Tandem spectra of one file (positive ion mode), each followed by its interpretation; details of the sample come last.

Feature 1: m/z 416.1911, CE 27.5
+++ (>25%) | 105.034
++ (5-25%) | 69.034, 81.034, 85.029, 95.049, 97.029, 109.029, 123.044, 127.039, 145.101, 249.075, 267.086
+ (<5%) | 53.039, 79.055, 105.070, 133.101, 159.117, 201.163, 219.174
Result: Tentative composition C19H30NO9+. (p = 0.88).
Peaks:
- 53.039 C4H5+
- 69.034 C4H5O+
- 79.055 C6H7+
- 81.034 C5H5O+
- 85.029 C4H5O2+
- 95.049 C6H7O+
- 97.029 C5H5O2+
- 105.034 C7H5O+
- 109.029 C6H5O2+
- 123.044 C7H7O2+
- 127.039 C6H7O3+
- 133.101 C10H13+
- 145.101 C11H13+
- 267.086 C13H15O6+

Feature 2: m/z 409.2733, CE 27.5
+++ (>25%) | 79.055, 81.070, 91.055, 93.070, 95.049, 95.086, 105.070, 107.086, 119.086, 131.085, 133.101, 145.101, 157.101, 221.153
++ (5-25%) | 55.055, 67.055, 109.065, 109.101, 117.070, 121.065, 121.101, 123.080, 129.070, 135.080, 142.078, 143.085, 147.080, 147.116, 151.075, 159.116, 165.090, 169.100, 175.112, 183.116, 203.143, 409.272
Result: C27H37O3+; most likely C27H36O3 as [M+H]+. No structure assigned. (p = 0.80).
Peaks:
- 55.055 C4H7+
- 67.055 C5H7+
- 79.055 C6H7+
- 81.070 C6H9+
- 91.055 C7H7+
- 93.070 C7H9+
- 95.049 C6H7O+
- 95.086 C7H11+
- 105.070 C8H9+
- 107.086 C8H11+
- 109.065 C7H9O+
- 109.101 C8H13+
- 117.070 C9H9+
- 119.086 C9H11+
- 121.065 C8H9O+
- 121.101 C9H13+
- 123.080 C8H11O+
- 129.070 C10H9+
- 131.085 C10H11+
- 133.101 C10H13+
- 135.080 C9H11O+
- 142.078 C11H10+•
- 143.085 C11H11+
- 145.101 C11H13+
- 147.080 C10H11O+
- 147.116 C11H15+
- 151.075 C9H11O2+
- 157.101 C12H13+
- 159.116 C12H15+
- 165.090 C10H13O2+
- 169.100 C13H13+
- 175.112 C12H15O+
- 183.116 C14H15+
- 203.143 C14H19O+
- 221.153 C14H21O2+
- 409.272 precursor
Candidates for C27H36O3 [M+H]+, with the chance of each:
- Apo-10'-violaxanthal, CC(C=CC=O)=CC=CC=C(C)C=CC=C(C)C=CC12OC1(C)CC(O)CC2(C)C: 23%
- CC(C=CC=O)=CC=CC=C(C)C=CC=C(C)C1C=C2C(C)(C)CC(O)CC2(C)O1 (in silico): 5%
- CC(=O)CCCC(C)(C)C(=O)C=CC(C)=CC=CC(C)=CC=CC=C(C)C=CC=O: 3%
- something else: 69%

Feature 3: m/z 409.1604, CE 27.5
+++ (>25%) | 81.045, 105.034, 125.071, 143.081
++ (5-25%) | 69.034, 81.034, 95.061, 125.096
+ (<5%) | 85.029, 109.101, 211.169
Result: Formula candidates: C19H25N2O8+ 0.69. The first would be C19H24N2O8 as [M+H]+. Under C19H25N2O8+: peaks explained: 143.081 C6H11N2O2+, 125.096 C8H13O+, 125.071 C6H9N2O+, 105.034 C7H5O+, 95.061 C5H7N2+, 81.045 C4H5N2+, 81.034 C5H5O+, 69.034 C4H5O+.

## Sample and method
Organism listed for the study: Prunus persica
MS platform: Q Exactive
Title: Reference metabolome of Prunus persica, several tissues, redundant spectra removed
